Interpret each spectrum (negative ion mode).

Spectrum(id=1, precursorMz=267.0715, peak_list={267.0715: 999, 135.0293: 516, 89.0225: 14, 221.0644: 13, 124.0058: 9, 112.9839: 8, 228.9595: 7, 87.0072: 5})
Ion formula probably C10H11N4O5-. tR 69 s. Collision energy 25.

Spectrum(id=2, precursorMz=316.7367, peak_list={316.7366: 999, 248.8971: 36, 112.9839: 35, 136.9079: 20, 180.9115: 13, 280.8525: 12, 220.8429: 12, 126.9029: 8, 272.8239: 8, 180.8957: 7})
Likely inorganic or metal-containing ion. tR 51 s. Collision energy 25.

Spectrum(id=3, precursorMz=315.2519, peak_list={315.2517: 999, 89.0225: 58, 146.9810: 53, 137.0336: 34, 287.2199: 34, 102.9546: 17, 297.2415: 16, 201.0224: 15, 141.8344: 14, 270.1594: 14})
Ion formula probably C18H35O4-. This scan alone may not settle the call. tR 68 s. Collision energy 25.

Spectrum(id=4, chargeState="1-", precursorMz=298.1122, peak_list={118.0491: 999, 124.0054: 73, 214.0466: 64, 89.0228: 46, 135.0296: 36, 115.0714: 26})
The ion is C10H20NO9-. This scan alone may not settle the call. tR 70 s. Collision energy 25.
Candidates for C9H19NO7 [M+HCOO]-, with the chance of each: CC(O)C(N)C(=O)OCC(O)C(O)C(O)CO (in silico): 0.14; other: 0.86
Peaks: m/z 118.0491 C4H8NO3-; m/z 89.0228 C3H5O3-

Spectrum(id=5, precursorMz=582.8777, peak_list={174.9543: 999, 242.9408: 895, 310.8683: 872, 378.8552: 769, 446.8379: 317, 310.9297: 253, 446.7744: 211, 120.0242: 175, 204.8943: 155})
Likely inorganic or metal-containing ion. tR 49 s. Collision energy 25.

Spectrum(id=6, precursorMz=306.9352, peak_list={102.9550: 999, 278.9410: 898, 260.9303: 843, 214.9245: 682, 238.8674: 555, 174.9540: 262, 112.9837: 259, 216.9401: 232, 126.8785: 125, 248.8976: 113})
Likely inorganic or metal-containing ion. The spectrum may be mixed. tR 51 s. Collision energy 25.

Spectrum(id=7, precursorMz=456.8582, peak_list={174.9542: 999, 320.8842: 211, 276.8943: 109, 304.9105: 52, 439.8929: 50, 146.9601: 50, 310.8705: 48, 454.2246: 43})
Likely inorganic or metal-containing ion. tR 50 s. Collision energy 25.

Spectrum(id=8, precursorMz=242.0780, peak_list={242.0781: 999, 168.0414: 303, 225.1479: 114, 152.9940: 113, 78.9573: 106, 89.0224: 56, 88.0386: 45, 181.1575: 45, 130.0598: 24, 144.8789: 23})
The ion is C7H17NO6P-. This scan alone may not settle the call. tR 74 s. Collision energy 25.
Peaks: m/z 242.0781 precursor; m/z 168.0414 C4H11NO4P-; m/z 152.9940 C3H6O5P-

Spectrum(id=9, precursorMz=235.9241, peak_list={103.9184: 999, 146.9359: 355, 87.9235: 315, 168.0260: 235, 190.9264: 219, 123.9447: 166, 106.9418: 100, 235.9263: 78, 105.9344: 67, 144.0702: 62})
Likely inorganic or metal-containing ion. tR 49 s. Collision energy 25.

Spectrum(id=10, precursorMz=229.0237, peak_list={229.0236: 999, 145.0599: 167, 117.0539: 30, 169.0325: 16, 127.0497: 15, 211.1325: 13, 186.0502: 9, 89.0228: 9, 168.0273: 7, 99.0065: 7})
Likely inorganic or metal-containing ion. This scan alone may not settle the call. tR 66 s. Collision energy 25.

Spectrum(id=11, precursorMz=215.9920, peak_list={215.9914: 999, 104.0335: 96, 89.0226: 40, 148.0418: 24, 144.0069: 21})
Likely inorganic or metal-containing ion. This scan alone may not settle the call. The spectrum may be mixed. tR 66 s. Collision energy 25.

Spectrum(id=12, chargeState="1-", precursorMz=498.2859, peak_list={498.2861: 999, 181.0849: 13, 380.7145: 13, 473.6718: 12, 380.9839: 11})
Ion formula probably C26H44NO6S-. tR 71 s. Collision energy 25.

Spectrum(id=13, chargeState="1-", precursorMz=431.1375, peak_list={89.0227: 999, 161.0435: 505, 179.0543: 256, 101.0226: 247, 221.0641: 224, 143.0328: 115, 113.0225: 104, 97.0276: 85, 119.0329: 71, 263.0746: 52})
Ion formula probably C15H27O14-. Much of the strong signal is not assigned to this ion. tR 72 s. Collision energy 25.

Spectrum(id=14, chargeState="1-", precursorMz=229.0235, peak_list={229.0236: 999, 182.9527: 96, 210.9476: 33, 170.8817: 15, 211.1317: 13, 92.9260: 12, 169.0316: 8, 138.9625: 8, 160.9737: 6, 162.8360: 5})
Likely inorganic or metal-containing ion. tR 52 s. Collision energy 25.

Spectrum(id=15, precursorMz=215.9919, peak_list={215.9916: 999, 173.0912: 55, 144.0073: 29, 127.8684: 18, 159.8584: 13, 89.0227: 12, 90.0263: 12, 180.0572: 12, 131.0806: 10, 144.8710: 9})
Likely inorganic or metal-containing ion. This scan alone may not settle the call. The spectrum may be mixed. tR 58 s. Collision energy 25.

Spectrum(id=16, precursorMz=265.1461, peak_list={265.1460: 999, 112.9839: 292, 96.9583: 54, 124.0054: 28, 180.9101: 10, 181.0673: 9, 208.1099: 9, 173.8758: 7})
Likely inorganic or metal-containing ion. tR 71 s. Collision energy 25.

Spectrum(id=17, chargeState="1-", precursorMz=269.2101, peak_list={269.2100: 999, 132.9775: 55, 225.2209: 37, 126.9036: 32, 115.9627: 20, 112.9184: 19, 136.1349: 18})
Ion formula probably C16H29O3-. This scan alone may not settle the call. tR 51 s. Collision energy 25.

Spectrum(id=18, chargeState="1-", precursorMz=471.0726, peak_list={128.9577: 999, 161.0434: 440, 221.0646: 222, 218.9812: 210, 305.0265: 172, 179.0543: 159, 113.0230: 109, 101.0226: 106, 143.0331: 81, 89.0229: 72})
Formula: undetermined. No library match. tR 72 s. Collision energy 25.

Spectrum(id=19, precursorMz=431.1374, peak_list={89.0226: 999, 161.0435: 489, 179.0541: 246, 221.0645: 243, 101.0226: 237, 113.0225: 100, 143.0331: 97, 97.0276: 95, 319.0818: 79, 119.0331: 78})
Ion formula probably C15H27O14-. tR 59 s. Collision energy 25.
Peaks: m/z 221.0645 C8H13O7-; m/z 179.0541 C6H11O6-; m/z 161.0435 C6H9O5-; m/z 143.0331 C6H7O4-; m/z 119.0331 C4H7O4-; m/z 113.0225 C5H5O3-; m/z 101.0226 C4H5O3-

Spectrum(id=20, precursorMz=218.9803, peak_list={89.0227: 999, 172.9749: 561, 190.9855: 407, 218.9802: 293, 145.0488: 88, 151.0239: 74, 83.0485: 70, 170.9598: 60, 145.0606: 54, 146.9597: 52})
Likely inorganic or metal-containing ion. tR 74 s. Collision energy 25.

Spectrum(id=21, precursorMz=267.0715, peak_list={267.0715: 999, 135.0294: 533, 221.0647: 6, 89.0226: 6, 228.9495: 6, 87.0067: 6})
The ion is C10H11N4O5-. This scan alone may not settle the call. tR 63 s. Collision energy 25.

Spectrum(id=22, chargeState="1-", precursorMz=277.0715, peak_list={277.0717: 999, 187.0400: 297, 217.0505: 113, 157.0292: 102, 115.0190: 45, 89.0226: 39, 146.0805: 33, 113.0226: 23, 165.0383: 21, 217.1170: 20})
Precursor loses C2H4O2 to 217.0505, C6H10O5 to 115.0190. Formula: undetermined. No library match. tR 68 s. Collision energy 25.

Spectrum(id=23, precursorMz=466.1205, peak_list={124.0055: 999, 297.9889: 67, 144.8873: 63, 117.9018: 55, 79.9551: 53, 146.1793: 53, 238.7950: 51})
Candidate ion formulas, none certain: C16H25N3O11P-, score 0.10. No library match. tR 72 s. Collision energy 25.

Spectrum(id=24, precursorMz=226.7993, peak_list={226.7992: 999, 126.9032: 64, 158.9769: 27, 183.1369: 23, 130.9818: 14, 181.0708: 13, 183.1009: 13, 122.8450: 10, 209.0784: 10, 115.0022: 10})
Likely inorganic or metal-containing ion. This scan alone may not settle the call. tR 74 s. Collision energy 25.

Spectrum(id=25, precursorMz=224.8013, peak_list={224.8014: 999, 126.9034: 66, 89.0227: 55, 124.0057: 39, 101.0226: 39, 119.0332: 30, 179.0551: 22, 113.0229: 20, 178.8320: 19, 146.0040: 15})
Likely inorganic or metal-containing ion. This scan alone may not settle the call. tR 54 s. Collision energy 25.

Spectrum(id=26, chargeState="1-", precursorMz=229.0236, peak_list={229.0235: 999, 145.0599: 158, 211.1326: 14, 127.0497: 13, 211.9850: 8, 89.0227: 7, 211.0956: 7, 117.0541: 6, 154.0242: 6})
Likely inorganic or metal-containing ion. This scan alone may not settle the call. tR 74 s. Collision energy 25.

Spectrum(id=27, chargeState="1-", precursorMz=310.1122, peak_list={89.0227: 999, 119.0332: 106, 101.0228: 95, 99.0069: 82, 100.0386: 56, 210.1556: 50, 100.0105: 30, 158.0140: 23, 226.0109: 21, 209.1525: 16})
Ion formula probably C11H20NO9-. Much of the strong signal is not assigned to this ion. tR 73 s. Collision energy 25.

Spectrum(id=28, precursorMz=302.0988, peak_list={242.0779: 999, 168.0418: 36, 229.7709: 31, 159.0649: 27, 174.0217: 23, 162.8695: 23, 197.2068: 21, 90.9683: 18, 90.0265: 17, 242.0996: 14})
[M+HCOO]- of C8H20NO6P, probably Glycero-3-phosphocholine, C[N+](C)(C)CCOP(=O)([O-])OCC(O)CO. tR 73 s. Collision energy 25.
Candidates for C8H20NO6P [M+HCOO]-, with the chance of each: Glycero-3-phosphocholine, C[N+](C)(C)CCOP(=O)([O-])OCC(O)CO: 0.73; other: 0.27
Peaks: m/z 242.0779 C7H17NO6P- (*[N+](C)(C)CCOP(=O)([O-])OCC(O)CO)

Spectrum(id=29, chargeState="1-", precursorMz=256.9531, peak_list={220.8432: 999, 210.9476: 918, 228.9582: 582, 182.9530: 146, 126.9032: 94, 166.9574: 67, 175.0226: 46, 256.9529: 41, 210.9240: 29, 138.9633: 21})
Likely inorganic or metal-containing ion. tR 53 s. Collision energy 25.

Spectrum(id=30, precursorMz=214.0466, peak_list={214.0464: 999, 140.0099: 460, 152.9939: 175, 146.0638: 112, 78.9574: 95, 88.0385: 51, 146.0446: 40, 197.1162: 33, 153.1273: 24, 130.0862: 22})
Formula: undetermined. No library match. tR 68 s. Collision energy 25.

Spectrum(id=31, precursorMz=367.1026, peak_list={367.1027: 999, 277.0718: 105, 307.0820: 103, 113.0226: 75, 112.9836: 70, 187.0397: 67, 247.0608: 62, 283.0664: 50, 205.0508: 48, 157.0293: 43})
Precursor loses C2H4O2 to 307.0820, C6H10O5 to 205.0508, C6H12O6 to 187.0397. Formula: undetermined. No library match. tR 72 s. Collision energy 25.

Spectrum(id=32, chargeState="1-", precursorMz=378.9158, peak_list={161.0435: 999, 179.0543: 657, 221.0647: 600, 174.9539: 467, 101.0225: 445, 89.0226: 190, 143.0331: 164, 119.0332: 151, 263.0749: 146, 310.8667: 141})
Likely inorganic or metal-containing ion. This scan alone may not settle the call. The spectrum may be mixed. tR 51 s. Collision energy 25.

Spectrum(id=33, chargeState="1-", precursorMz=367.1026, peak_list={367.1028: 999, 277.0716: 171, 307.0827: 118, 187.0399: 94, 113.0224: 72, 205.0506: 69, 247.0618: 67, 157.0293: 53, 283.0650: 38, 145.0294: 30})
Precursor loses C6H10O5 to 205.0506, C6H12O6 to 187.0399. Formula: undetermined. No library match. tR 65 s. Collision energy 25.

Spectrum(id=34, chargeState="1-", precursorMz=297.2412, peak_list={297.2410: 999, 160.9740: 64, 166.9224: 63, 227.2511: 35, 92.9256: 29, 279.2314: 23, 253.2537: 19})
Ion formula probably C18H33O3-. tR 49 s. Collision energy 25.

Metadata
Source: Mus musculus
Acquired on: Thermo Q Exactive Plus Orbitrap
Preparation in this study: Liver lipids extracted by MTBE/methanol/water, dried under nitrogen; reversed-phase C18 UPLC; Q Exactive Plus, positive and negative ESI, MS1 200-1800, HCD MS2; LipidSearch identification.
Genotype: wild type
Material: liver
Time: 16 weeks
Treatment: high-fat diet
Method: negative mode, reversed phase C18
Data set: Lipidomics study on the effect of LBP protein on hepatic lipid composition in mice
